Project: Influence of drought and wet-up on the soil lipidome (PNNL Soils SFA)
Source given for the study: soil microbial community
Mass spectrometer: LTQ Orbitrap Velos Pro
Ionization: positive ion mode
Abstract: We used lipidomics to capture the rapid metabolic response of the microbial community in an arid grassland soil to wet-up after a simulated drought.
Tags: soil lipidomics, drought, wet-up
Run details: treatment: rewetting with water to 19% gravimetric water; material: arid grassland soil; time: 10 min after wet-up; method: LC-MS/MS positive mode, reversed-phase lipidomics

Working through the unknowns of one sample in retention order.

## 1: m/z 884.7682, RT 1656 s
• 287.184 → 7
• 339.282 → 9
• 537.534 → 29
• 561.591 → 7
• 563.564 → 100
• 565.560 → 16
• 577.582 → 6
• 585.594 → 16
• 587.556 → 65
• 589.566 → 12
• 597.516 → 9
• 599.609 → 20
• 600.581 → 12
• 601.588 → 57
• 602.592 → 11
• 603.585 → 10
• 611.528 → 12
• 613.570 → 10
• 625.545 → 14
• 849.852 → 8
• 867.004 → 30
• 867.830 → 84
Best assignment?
Composition C56H102NO6+; not identified further.

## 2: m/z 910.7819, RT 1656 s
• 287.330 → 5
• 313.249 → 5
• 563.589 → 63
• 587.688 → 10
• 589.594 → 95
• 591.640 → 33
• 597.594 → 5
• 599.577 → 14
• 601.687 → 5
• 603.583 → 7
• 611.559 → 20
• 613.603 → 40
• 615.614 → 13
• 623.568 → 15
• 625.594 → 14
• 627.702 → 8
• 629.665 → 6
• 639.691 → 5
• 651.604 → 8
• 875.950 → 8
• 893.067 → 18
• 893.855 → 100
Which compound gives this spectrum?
Best ion formula, uncertain: C58H104NO6+.

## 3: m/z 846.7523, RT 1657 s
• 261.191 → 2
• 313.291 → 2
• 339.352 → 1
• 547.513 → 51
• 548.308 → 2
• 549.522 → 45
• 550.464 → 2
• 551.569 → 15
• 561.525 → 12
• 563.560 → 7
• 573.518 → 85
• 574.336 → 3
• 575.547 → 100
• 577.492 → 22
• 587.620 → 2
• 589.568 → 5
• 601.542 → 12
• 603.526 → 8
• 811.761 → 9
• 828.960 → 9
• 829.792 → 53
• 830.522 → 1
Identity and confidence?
Best ion formula, uncertain: C53H100NO6+.
